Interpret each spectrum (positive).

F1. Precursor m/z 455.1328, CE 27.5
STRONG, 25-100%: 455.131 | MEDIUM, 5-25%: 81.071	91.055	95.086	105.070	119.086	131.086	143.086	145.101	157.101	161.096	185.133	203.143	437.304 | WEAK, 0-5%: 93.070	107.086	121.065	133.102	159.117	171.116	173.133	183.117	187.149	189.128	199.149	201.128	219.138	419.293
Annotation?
Tentative formulas, best first: C24H23O9+ (85% of fragment height); C16H27N2O11S+ (85% of fragment height). Low-mass fragments fit 173.133 C13H17+, 157.101 C12H13+, 145.101 C11H13+, 143.086 C11H11+, 133.102 C10H13+, 131.086 C10H11+, 121.065 C8H9O+, 119.086 C9H11+, 107.086 C8H11+, 105.070 C8H9+, 95.086 C7H11+, 93.070 C7H9+, 91.055 C7H7+.

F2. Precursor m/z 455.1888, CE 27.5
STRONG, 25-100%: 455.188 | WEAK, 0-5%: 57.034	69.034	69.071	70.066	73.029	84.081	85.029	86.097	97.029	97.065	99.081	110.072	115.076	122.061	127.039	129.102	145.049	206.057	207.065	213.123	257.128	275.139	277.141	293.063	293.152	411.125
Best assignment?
Low-mass fragments fit 129.102 C6H13N2O+, 127.039 C6H7O3+, 122.061 C7H8NO+, 115.076 C6H11O2+, 110.072 C5H8N3+, 99.081 C6H11O+, 97.065 C6H9O+, 86.097 C5H12N+, 85.029 C4H5O2+, 84.081 C5H10N+, 73.029 C3H5O2+, 69.071 C5H9+, 69.034 C4H5O+.

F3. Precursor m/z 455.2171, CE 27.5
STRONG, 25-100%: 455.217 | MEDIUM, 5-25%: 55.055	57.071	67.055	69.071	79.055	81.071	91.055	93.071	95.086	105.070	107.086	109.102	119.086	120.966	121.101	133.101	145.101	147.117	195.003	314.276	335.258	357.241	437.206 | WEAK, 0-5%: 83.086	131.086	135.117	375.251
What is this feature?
Probably LPA 18:3, C21H37O7P, as [M+Na]+. Confidence 0.74.
Peak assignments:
  55.055 C4H7+
  57.071 C4H9+
  67.055 C5H7+
  69.071 C5H9+
  79.055 C6H7+
  81.071 C6H9+
  83.086 C6H11+
  91.055 C7H7+
  93.071 C7H9+
  95.086 C7H11+
  105.070 C8H9+
  107.086 C8H11+
  109.102 C8H13+
  119.086 C9H11+
  121.101 C9H13+
  131.086 C10H11+
  133.101 C10H13+
  135.117 C10H15+
  145.101 C11H13+
  147.117 C11H15+
  195.003 C3H9NaO6P+
  357.241 C21H34NaO3+ (loss of H3PO4)
  375.251 C21H36NaO4+ (loss of HPO3)
  455.217 precursor

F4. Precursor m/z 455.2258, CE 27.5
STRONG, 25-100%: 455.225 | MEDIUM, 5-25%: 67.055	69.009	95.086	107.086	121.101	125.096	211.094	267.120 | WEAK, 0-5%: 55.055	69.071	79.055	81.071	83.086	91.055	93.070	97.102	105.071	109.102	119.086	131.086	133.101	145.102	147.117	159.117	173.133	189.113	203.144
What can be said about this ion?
Ion formula probably C21H36NaO9+. The call may need more than this one scan. Confidence 0.50.
Peak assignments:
  55.055 C4H7+
  67.055 C5H7+
  69.071 C5H9+
  79.055 C6H7+
  81.071 C6H9+
  83.086 C6H11+
  91.055 C7H7+
  93.070 C7H9+
  95.086 C7H11+
  97.102 C7H13+
  105.071 C8H9+
  107.086 C8H11+
  109.102 C8H13+
  119.086 C9H11+
  121.101 C9H13+
  125.096 C8H13O+
  131.086 C10H11+
  133.101 C10H13+
  145.102 C11H13+
  147.117 C11H15+
  159.117 C12H15+
  173.133 C13H17+
  189.113 C9H17O4+
  203.144 C14H19O+
  211.094 C9H16NaO4+
  267.120 C12H20NaO5+
  455.225 precursor

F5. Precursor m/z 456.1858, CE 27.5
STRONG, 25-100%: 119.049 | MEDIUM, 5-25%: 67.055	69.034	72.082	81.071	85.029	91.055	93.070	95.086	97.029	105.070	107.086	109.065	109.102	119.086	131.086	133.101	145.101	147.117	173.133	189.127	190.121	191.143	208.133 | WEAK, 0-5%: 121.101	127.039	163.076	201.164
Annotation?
Tentative formulas, best first: C21H30NO10+ (81% of fragment height). Low-mass fragments fit 173.133 C13H17+, 145.101 C11H13+, 133.101 C10H13+, 131.086 C10H11+, 119.086 C9H11+, 109.102 C8H13+, 109.065 C7H9O+, 107.086 C8H11+, 105.070 C8H9+, 97.029 C5H5O2+, 95.086 C7H11+, 93.070 C7H9+, 91.055 C7H7+, 85.029 C4H5O2+.

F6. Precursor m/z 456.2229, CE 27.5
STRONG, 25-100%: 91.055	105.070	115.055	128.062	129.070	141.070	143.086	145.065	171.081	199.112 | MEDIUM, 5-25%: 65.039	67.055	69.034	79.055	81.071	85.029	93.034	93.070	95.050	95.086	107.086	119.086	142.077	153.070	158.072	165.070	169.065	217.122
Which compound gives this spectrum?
Ion formula probably C22H34NO9+. Confidence 0.82.
Peak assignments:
  65.039 C5H5+
  67.055 C5H7+
  69.034 C4H5O+
  79.055 C6H7+
  81.071 C6H9+
  85.029 C4H5O2+
  91.055 C7H7+
  93.034 C6H5O+
  93.070 C7H9+
  95.050 C6H7O+
  95.086 C7H11+
  105.070 C8H9+
  107.086 C8H11+
  115.055 C9H7+
  119.086 C9H11+
  128.062 C10H8+•
  129.070 C10H9+
  141.070 C11H9+
  142.077 C11H10+•
  143.086 C11H11+
  145.065 C10H9O+
  153.070 C12H9+
  165.070 C13H9+
  169.065 C12H9O+
  171.081 C12H11O+
  199.112 C14H15O+
  217.122 C14H17O2+

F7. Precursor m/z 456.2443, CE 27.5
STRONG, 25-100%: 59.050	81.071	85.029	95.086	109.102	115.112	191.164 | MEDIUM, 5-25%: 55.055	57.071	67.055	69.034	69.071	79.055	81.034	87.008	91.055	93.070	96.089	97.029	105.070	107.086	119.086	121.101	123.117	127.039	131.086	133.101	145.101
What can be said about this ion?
Ion formula probably C19H38NO11+. Confidence 0.57.
Peak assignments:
  55.055 C4H7+
  57.071 C4H9+
  59.050 C3H7O+
  67.055 C5H7+
  69.034 C4H5O+
  69.071 C5H9+
  79.055 C6H7+
  81.034 C5H5O+
  81.071 C6H9+
  85.029 C4H5O2+
  87.008 C3H3O3+
  91.055 C7H7+
  93.070 C7H9+
  95.086 C7H11+
  97.029 C5H5O2+
  105.070 C8H9+
  107.086 C8H11+
  109.102 C8H13+
  115.112 C7H15O+
  119.086 C9H11+
  121.101 C9H13+
  123.117 C9H15+
  127.039 C6H7O3+
  131.086 C10H11+
  133.101 C10H13+
  145.101 C11H13+
  191.164 C10H23O3+

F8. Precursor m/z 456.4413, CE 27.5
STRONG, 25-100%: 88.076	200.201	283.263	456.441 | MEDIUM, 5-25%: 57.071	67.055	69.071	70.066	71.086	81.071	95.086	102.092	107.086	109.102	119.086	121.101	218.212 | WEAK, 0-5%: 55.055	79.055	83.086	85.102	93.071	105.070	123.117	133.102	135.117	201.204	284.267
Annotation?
Ion formula probably C28H58NO3+. Confidence 0.89.
Peak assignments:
  55.055 C4H7+
  57.071 C4H9+
  67.055 C5H7+
  69.071 C5H9+
  71.086 C5H11+
  79.055 C6H7+
  81.071 C6H9+
  83.086 C6H11+
  85.102 C6H13+
  93.071 C7H9+
  95.086 C7H11+
  105.070 C8H9+
  107.086 C8H11+
  109.102 C8H13+
  119.086 C9H11+
  121.101 C9H13+
  123.117 C9H15+
  133.102 C10H13+
  135.117 C10H15+
  200.201 C12H26NO+
  218.212 C12H28NO2+
  283.263 C18H35O2+
  456.441 precursor

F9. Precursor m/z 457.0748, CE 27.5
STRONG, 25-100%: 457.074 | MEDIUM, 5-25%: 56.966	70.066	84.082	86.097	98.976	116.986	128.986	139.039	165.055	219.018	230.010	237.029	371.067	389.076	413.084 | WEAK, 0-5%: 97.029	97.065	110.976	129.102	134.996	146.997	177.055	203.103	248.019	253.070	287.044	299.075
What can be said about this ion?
Low-mass fragments fit 139.039 C7H7O3+, 129.102 C6H13N2O+, 97.065 C6H9O+, 97.029 C5H5O2+, 86.097 C5H12N+.

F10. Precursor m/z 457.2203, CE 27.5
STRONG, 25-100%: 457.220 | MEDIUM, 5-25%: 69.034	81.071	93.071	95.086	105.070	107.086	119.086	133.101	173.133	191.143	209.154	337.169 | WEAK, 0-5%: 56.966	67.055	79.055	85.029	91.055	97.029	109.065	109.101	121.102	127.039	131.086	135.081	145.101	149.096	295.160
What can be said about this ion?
Low-mass fragments fit 173.133 C13H17+, 149.096 C10H13O+, 145.101 C11H13+, 135.081 C9H11O+, 133.101 C10H13+, 131.086 C10H11+, 127.039 C6H7O3+, 121.102 C9H13+, 119.086 C9H11+, 109.101 C8H13+, 109.065 C7H9O+, 107.086 C8H11+, 105.070 C8H9+, 95.086 C7H11+, 91.055 C7H7+, 85.029 C4H5O2+, 81.071 C6H9+, 79.055 C6H7+.

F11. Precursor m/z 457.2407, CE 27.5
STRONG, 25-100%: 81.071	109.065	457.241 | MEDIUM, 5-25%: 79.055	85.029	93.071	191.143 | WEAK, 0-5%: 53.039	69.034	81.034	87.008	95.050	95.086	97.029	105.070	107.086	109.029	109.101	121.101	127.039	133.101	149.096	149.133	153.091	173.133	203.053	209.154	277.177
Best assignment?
Tentative formulas, best first: C21H38NaO9+ (92% of fragment height); C18H37N2O11+ (92% of fragment height). Low-mass fragments fit 149.133 C11H17+, 133.101 C10H13+, 127.039 C6H7O3+, 121.101 C9H13+, 109.065 C7H9O+, 109.029 C6H5O2+, 107.086 C8H11+, 105.070 C8H9+, 97.029 C5H5O2+, 95.086 C7H11+, 95.050 C6H7O+, 93.071 C7H9+, 87.008 C3H3O3+, 85.029 C4H5O2+, 81.071 C6H9+, 81.034 C5H5O+, 79.055 C6H7+.

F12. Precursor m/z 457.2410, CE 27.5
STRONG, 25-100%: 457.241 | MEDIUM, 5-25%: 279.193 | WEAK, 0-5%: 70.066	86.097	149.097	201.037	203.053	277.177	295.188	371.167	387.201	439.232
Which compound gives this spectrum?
Mass differences fit H2O to 439.232, C6H10O5 to 295.188, C6H12O6 to 277.177. Low-mass fragments fit 149.097 C10H13O+, 86.097 C5H12N+.

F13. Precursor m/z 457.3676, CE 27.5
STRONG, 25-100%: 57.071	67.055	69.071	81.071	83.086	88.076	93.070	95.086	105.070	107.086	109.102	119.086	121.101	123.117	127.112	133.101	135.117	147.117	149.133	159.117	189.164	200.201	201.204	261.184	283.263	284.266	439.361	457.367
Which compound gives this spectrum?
Low-mass fragments fit 159.117 C12H15+, 149.133 C11H17+, 147.117 C11H15+, 135.117 C10H15+, 133.101 C10H13+, 127.112 C8H15O+, 123.117 C9H15+, 121.101 C9H13+, 119.086 C9H11+, 109.102 C8H13+, 107.086 C8H11+, 105.070 C8H9+, 95.086 C7H11+, 93.070 C7H9+, 88.076 C4H10NO+, 83.086 C6H11+, 81.071 C6H9+.

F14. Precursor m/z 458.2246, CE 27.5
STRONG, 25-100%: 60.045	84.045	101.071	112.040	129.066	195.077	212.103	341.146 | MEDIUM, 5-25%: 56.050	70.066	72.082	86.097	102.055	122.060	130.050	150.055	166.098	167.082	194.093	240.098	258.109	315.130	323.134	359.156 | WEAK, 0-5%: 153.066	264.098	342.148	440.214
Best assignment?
Ion formula probably C19H32N5O8+. Confidence 0.57.
Peak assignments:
  56.050 C3H6N+
  60.045 C2H6NO+
  70.066 C4H8N+
  72.082 C4H10N+
  84.045 C4H6NO+
  86.097 C5H12N+
  101.071 C4H9N2O+
  102.055 C4H8NO2+
  112.040 C5H6NO2+
  122.060 C7H8NO+
  129.066 C5H9N2O2+
  130.050 C5H8NO3+
  150.055 C8H8NO2+
  153.066 C7H9N2O2+
  166.098 C8H12N3O+
  167.082 C8H11N2O2+
  194.093 C9H12N3O2+
  195.077 C9H11N2O3+
  212.103 C9H14N3O3+
  240.098 C10H14N3O4+
  258.109 C10H16N3O5+
  264.098 C12H14N3O4+
  341.146 C14H21N4O6+
  359.156 C14H23N4O7+ (loss of C5H9NO)

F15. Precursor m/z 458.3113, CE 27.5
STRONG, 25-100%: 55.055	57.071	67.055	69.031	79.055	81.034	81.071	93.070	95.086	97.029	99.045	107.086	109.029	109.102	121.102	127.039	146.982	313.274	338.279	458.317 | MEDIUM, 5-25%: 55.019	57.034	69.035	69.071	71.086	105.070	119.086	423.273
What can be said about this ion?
Low-mass fragments fit 127.039 C6H7O3+, 121.102 C9H13+, 119.086 C9H11+, 109.102 C8H13+, 109.029 C6H5O2+, 107.086 C8H11+, 105.070 C8H9+, 99.045 C5H7O2+, 97.029 C5H5O2+, 95.086 C7H11+, 93.070 C7H9+, 81.071 C6H9+, 79.055 C6H7+.

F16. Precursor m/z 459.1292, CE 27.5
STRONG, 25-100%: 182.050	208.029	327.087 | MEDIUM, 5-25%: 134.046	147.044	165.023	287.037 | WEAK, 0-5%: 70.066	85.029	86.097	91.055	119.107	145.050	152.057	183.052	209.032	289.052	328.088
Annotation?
Likely CSc1nc(NC(=O)NC(C(=O)O)C(C)O)c2ncn(C3OC(CO)C(O)C3O)c2n1 (C16H22N6O8S, [M+H]+). Likely class: Purine nucleosides. Confidence 0.72.
Possible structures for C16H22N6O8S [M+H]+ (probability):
  72% CSc1nc(NC(=O)NC(C(=O)O)C(C)O)c2ncn(C3OC(CO)C(O)C3O)c2n1
  28% not listed
Peak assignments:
  85.029 C4H5O2+
  134.046 C5H4N5+
  147.044 C9H7O2+
  165.023 C6H5N4S+
  182.050 C6H8N5S+

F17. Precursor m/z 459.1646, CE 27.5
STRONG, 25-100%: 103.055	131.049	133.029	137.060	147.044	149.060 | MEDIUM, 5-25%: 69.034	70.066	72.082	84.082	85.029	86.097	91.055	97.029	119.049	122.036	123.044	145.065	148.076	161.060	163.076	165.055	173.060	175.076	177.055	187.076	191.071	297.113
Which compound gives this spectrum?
Mass differences fit C6H10O5 to 297.113. Low-mass fragments fit 148.076 C9H10NO+, 123.044 C7H7O2+, 103.055 C8H7+, 97.029 C5H5O2+, 91.055 C7H7+, 86.097 C5H12N+, 85.029 C4H5O2+.

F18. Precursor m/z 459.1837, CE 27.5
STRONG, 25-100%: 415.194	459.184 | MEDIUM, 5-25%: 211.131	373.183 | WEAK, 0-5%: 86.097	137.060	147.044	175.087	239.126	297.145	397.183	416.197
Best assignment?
C19H32NaO11+; most likely C19H32O11 as [M+Na]+. No structure assigned. Confidence 0.90.
Peak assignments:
  147.044 C9H7O2+
  211.131 C10H20NaO3+
  239.126 C11H20NaO4+
  415.194 C18H32NaO9+ (loss of CO2)
  459.184 precursor

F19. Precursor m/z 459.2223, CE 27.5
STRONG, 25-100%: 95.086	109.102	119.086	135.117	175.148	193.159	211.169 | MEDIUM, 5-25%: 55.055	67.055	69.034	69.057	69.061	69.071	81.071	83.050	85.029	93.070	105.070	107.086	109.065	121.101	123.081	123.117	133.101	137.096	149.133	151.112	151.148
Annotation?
Tentatively CC1=CC(=O)CC(C)(C)C1CCC(C)OC1OC(COC(=O)CC(=O)O)C(O)C(O)C1O or a related isomer (C22H34O10, [M+H]+). Likely class: Fatty Acyls. Confidence 0.68.
Possible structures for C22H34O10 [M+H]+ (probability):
  68% CC1=CC(=O)CC(C)(C)C1CCC(C)OC1OC(COC(=O)CC(=O)O)C(O)C(O)C1O
  32% not listed
Peak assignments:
  55.055 C4H7+
  67.055 C5H7+
  69.034 C4H5O+
  69.071 C5H9+
  81.071 C6H9+
  83.050 C5H7O+
  85.029 C4H5O2+
  93.070 C7H9+
  95.086 C7H11+
  105.070 C8H9+
  107.086 C8H11+
  109.065 C7H9O+
  109.102 C8H13+
  119.086 C9H11+
  121.101 C9H13+
  123.081 C8H11O+
  123.117 C9H15+
  133.101 C10H13+
  135.117 C10H15+
  137.096 C9H13O+
  149.133 C11H17+
  151.112 C10H15O+
  151.148 C11H19+
  175.148 C13H19+
  193.159 C13H21O+
  211.169 C13H23O2+

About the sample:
Species named by the depositors: Platycodon grandiflorus
Instrument: Q Exactive
Title: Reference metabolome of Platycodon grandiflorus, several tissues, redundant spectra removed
